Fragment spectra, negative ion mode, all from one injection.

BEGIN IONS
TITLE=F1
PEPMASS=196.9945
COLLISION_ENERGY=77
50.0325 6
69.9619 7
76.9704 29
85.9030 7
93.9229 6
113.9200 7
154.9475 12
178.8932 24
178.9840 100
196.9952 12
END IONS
Likely inorganic or metal-containing ion. Confidence 0.80. Retention time: 15.0 min.

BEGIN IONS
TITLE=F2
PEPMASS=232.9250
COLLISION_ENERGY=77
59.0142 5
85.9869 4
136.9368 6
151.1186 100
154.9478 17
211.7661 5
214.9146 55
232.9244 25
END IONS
Likely inorganic or metal-containing ion. Confidence 0.80. The spectrum may be mixed. Retention time: 14.7 min.

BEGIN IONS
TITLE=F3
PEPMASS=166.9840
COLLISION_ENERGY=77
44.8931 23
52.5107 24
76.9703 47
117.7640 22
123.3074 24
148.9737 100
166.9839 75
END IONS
Likely inorganic or metal-containing ion. Confidence 0.80. Retention time: 15.0 min.

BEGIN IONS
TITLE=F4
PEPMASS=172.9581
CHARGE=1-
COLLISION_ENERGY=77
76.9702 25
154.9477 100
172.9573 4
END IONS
Best ion formula, uncertain: C2H5O5S2-. A better scan would help confirm this. Confidence 0.89. Retention time: 14.8 min.
Assigned peaks: m/z 76.9702 CHO2S- loss of CH4O3S | m/z 154.9477 C2H3O4S2- loss of H2O | m/z 172.9573 C2H5O5S2- precursor

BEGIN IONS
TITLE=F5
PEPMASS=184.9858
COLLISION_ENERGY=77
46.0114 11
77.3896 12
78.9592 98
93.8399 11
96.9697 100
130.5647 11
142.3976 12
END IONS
[M-H]- of C3H7O7P; a weak lead is 3-phosphoglyceric acid, O=C(O)C(O)COP(=O)(O)O or something close to it. Confidence 0.52. Retention time: 15.0 min.
Assigned peaks: m/z 78.9592 O3P- | m/z 96.9697 H2O4P- loss of C3H4O3
Chance of each structure for C3H7O7P [M-H]-: 3-phosphoglyceric acid, O=C(O)C(O)COP(=O)(O)O (0.48) | 2-phosphoglyceric acid, O=C(O)C(CO)OP(=O)(O)O (0.22) | (1,3-dihydroxy-2-oxopropyl) dihydrogen phosphate, O=C(CO)C(O)OP(=O)(O)O (0.04) | something else (0.26)

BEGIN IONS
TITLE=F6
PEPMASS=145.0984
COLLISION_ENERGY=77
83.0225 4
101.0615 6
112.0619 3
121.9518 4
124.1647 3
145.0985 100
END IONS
Ion C6H13N2O2-, likely [M-H]- of C6H14N2O2; structure open. Retention time: 14.7 min.

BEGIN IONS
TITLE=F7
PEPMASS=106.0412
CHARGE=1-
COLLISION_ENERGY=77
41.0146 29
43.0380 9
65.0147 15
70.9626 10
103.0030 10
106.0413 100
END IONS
Ion C5H4N3-, likely [M-H]- of C5H5N3; structure open. Confidence 0.89. Retention time: 14.8 min.
Assigned peaks: m/z 65.0147 C3HN2- loss of C2H3N | m/z 106.0413 C5H4N3- precursor

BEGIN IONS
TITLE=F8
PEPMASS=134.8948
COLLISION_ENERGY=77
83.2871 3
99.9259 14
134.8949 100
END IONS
Likely inorganic or metal-containing ion. A better scan would help confirm this. Confidence 0.78. Retention time: 14.8 min.

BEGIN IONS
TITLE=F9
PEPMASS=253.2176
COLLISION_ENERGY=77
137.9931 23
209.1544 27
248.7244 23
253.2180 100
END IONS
A weak lead: FA 16:1, C16H30O2, [M-H]-. The spectrum may be mixed. Retention time: 15.0 min.

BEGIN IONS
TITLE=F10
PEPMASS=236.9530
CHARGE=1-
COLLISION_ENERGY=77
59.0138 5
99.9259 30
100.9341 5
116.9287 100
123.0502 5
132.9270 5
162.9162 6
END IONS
Likely inorganic or metal-containing ion. A better scan would help confirm this. Confidence 0.78. Retention time: 15.0 min.

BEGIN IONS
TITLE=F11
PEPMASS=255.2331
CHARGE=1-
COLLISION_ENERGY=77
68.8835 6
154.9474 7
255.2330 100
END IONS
The ion is C16H31O2-. A better scan would help confirm this. Retention time: 15.0 min.

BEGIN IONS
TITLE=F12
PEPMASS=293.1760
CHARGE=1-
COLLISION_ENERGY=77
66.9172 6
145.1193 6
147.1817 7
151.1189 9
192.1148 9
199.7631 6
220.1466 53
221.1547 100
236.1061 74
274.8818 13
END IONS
Tentative formulas, best first: C17H25O4- 0.86. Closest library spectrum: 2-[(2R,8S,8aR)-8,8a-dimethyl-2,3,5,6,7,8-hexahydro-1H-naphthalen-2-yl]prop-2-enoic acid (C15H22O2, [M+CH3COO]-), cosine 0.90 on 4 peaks; too weak to name it. Retention time: 14.8 min.

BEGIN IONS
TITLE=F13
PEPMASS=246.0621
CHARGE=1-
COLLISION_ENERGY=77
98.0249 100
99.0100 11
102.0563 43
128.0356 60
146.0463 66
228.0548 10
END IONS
[M-H]- of C9H13NO7, probably N(2)-Succinylglutamate, O=C(O)CCC(=O)NC(CCC(=O)O)C(=O)O. Confidence 0.71. Retention time: 14.6 min.
Assigned peaks: m/z 98.0249 C4H4NO2- | m/z 102.0563 C4H8NO2- | m/z 128.0356 C5H6NO3- | m/z 146.0463 C5H8NO4- (piece *NC(CCC(=O)O)C(=O)O)
Chance of each structure for C9H13NO7 [M-H]-: N(2)-Succinylglutamate, O=C(O)CCC(=O)NC(CCC(=O)O)C(=O)O (0.71) | something else (0.29)

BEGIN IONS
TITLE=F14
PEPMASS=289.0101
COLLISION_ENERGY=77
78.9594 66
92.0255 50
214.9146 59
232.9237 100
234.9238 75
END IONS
Likely inorganic or metal-containing ion. Confidence 0.65. Retention time: 14.9 min.

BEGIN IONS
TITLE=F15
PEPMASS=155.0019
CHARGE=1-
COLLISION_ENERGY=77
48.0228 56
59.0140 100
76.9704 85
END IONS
Best ion formula, uncertain: C3H7O5S-. Confidence 0.89. Retention time: 15.0 min.
Assigned peaks: m/z 59.0140 C2H3O2- loss of CH4O3S | m/z 76.9704 CHO2S- loss of C2H6O3

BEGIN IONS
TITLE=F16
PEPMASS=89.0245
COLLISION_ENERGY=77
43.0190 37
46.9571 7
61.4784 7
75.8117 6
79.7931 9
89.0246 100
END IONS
The ion is C3H5O3-. Confidence 1.00. Retention time: 15.0 min.
Assigned peaks: m/z 43.0190 C2H3O- loss of CH2O2 | m/z 89.0246 C3H5O3- precursor

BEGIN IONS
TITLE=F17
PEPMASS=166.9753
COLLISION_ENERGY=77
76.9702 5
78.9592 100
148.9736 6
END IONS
Ion C3H4O6P-, likely [M-H]- of C3H5O6P; structure open. Confidence 0.89. Retention time: 14.6 min.
Assigned peaks: m/z 78.9592 O3P- loss of C3H4O3
Chance of each structure for C3H5O6P [M-H]-: Phosphoenolpyruvate, C=C(OP(=O)(O)O)C(=O)O (0.21) | phosphono prop-2-eneperoxoate, C=CC(=O)OOP(=O)(O)O (0.05) | phosphono 2-oxopropanoate, CC(=O)C(=O)OP(=O)(O)O (0.05) | something else (0.69)

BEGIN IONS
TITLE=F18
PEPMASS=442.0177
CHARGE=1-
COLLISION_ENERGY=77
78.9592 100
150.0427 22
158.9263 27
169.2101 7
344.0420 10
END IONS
[M-H]- of C10H15N5O11P2, probably Guanosine diphosphate, Nc1nc(=O)c2ncn(C3OC(COP(=O)(O)OP(=O)(O)O)C(O)C3O)c2[nH]1. Confidence 0.82. Retention time: 14.6 min.
Assigned peaks: m/z 78.9592 O3P- metaphosphate | m/z 150.0427 C5H4N5O- (piece *n1cnc2c(=O)nc(N)[nH]c21)
Chance of each structure for C10H15N5O11P2 [M-H]-: Guanosine diphosphate, Nc1nc(=O)c2ncn(C3OC(COP(=O)(O)OP(=O)(O)O)C(O)C3O)c2[nH]1 (0.82) | something else (0.18)

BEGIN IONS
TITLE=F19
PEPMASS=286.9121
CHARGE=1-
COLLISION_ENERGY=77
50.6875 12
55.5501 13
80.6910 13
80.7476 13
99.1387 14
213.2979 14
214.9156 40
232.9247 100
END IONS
Likely inorganic or metal-containing ion. A better scan would help confirm this. Confidence 0.78. Retention time: 15.0 min.

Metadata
Organism: Escherichia coli
Instrument: Thermo Orbitrap Exploris 240
Preparation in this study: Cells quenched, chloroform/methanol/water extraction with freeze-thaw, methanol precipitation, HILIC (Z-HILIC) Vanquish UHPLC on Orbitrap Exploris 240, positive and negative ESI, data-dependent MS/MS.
Run details: time: 4 h; material: bacterial cell pellet; strain: clinical isolate; treatment: untreated growth control
Title: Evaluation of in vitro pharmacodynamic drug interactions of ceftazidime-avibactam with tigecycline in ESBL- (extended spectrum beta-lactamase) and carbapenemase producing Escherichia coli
